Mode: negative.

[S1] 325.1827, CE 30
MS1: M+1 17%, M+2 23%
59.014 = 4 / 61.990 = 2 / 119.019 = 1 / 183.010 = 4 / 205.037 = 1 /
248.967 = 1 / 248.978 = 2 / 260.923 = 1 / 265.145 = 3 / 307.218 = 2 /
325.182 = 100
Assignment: Best ion formula, uncertain: C18H29O3S-. The call may need more than this one scan. RT 11.2 min.

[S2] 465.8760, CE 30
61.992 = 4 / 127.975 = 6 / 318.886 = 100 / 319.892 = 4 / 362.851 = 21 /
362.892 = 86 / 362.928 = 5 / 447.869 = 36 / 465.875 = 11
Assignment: Likely inorganic or metal-containing ion. Confidence 0.80. RT 10.3 min.

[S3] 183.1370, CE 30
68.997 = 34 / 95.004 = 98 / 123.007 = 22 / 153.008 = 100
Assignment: Best ion formula, uncertain: C11H19O2-. Some main peaks are unassigned, so the spectrum may be mixed. The spectrum may be mixed. RT 10.3 min.

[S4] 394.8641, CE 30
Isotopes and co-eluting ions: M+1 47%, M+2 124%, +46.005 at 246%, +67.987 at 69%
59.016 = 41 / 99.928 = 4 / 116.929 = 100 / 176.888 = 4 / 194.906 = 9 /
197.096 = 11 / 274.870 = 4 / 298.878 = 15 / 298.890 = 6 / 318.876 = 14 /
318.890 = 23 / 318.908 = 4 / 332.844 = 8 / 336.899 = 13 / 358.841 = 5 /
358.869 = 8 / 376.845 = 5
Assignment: Likely inorganic or metal-containing ion. Confidence 0.80. RT 10.1 min.

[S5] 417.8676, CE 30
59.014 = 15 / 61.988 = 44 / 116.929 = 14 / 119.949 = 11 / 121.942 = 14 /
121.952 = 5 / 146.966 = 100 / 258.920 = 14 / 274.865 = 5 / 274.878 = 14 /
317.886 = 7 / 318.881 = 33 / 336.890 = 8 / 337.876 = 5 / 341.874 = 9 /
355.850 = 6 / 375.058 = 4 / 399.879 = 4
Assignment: Likely inorganic or metal-containing ion. Confidence 0.80. RT 10.8 min.

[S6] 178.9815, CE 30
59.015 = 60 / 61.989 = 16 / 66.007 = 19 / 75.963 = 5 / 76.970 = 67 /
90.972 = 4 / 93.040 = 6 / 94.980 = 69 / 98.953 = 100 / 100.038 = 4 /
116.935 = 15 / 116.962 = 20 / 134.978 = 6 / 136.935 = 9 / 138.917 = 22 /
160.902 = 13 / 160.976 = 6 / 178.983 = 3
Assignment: Likely inorganic or metal-containing ion. Confidence 0.80. The spectrum may be mixed. RT 11.2 min.

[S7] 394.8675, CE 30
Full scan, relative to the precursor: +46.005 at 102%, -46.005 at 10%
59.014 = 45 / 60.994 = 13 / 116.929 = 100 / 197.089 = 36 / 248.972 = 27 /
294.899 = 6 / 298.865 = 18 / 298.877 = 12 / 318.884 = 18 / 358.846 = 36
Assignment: Likely inorganic or metal-containing ion. This scan alone may not settle the call. Confidence 0.77. RT 11.0 min.

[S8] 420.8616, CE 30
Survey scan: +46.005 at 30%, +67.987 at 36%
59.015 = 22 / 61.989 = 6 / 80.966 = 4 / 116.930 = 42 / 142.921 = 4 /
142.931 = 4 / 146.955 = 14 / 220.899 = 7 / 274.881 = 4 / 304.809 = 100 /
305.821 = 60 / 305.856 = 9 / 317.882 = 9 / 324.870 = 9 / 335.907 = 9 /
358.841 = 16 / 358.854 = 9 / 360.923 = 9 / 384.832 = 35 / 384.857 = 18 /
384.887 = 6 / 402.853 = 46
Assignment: Likely inorganic or metal-containing ion. Confidence 0.80. RT 10.9 min.

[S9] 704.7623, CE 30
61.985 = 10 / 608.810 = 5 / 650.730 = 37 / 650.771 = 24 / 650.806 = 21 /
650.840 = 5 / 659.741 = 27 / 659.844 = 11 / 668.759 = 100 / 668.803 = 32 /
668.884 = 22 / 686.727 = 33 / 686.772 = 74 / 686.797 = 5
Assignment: Neutral losses: CH3NO to 659.741, 3 H2O to 650.730. No formula scored well. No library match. RT 10.0 min.

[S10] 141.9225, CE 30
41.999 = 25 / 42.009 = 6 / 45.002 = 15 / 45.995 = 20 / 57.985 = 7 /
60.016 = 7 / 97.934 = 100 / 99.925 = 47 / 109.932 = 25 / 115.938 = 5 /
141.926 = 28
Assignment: Likely inorganic or metal-containing ion. Confidence 0.80. RT 11.0 min.

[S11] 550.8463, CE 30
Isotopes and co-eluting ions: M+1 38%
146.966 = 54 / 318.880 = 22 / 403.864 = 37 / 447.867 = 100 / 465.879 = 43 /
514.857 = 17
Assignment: Likely inorganic or metal-containing ion. Confidence 0.80. RT 10.9 min.

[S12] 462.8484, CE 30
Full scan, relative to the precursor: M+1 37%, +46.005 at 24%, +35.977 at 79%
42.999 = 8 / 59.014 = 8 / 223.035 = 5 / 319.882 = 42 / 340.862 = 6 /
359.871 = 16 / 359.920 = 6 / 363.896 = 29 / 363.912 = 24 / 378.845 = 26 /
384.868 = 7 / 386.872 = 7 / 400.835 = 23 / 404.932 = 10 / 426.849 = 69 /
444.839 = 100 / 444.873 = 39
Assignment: Neutral losses: H2O to 444.839. By mass alone: 59.014 C2H3O2-. No formula scored well. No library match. RT 10.0 min.

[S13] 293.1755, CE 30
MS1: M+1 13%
96.960 = 24 [HO4S-] / 164.087 = 12 / 205.123 = 7 / 220.151 = 20 / 221.155 = 100 /
236.109 = 24 / 293.179 = 64 [C14H29O4S- precursor]
Assignment: [M-H]- of C14H30O4S; probably Myristyl sulfate, CCCCCCCCCCCCCCOS(=O)(=O)O or a near isomer. Likely class: Organic sulfuric acids and derivatives. Confidence 0.78. RT 10.9 min.
Ranked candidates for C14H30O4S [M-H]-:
  Myristyl sulfate, CCCCCCCCCCCCCCOS(=O)(=O)O (0.78)
  something else (0.22)

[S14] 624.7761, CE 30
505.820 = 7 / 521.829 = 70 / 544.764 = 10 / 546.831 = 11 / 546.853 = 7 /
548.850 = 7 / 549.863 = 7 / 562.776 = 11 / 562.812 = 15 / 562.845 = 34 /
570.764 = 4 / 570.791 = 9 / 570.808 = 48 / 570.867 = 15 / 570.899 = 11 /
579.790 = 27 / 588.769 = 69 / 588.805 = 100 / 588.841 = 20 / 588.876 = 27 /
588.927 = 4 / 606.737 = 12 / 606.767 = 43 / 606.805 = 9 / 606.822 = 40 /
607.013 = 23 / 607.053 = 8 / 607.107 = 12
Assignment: Neutral losses: H2O to 606.767, HCl to 588.805. No formula scored well. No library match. RT 10.1 min.

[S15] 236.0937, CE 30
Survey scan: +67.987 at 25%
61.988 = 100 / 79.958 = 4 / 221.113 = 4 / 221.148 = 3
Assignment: Formula candidates: C9H18NO4S- (score 0.49, explains 59%); C12H14NO4- (score 0.25, explains 52%). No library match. RT 11.0 min.

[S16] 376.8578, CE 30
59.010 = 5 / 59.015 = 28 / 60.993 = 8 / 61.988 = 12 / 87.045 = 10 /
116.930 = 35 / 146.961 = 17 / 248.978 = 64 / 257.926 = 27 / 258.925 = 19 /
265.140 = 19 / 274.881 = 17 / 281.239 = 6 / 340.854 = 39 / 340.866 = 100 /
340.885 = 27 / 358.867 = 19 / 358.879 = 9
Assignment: Neutral losses: HCl to 340.885. By mass alone: 87.045 C4H7O2-, 59.015 C2H3O2-. No formula scored well. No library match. RT 10.9 min.

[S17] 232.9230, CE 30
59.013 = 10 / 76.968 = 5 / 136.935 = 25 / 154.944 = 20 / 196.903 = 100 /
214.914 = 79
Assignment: Likely inorganic or metal-containing ion. Confidence 0.80. The spectrum may be mixed. RT 10.3 min.

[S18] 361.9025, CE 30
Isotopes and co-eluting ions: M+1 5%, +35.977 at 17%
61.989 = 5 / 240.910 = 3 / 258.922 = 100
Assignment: Likely inorganic or metal-containing ion. Confidence 0.80. RT 10.2 min.

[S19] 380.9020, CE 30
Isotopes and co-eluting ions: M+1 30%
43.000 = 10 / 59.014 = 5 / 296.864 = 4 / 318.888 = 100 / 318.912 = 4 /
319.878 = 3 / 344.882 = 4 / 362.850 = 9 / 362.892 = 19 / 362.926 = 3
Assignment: Likely inorganic or metal-containing ion. Confidence 0.80. RT 10.0 min.

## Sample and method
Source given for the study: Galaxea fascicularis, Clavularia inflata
MS platform: ABI Sciex 6600 TripleTOF
Study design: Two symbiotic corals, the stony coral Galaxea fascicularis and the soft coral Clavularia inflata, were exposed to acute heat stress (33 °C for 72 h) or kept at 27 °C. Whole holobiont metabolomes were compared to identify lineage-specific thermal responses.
Time: 72 h
Method: HILIC, negative mode
Material: whole coral holobiont
Treatment: control (27 °C)
Sample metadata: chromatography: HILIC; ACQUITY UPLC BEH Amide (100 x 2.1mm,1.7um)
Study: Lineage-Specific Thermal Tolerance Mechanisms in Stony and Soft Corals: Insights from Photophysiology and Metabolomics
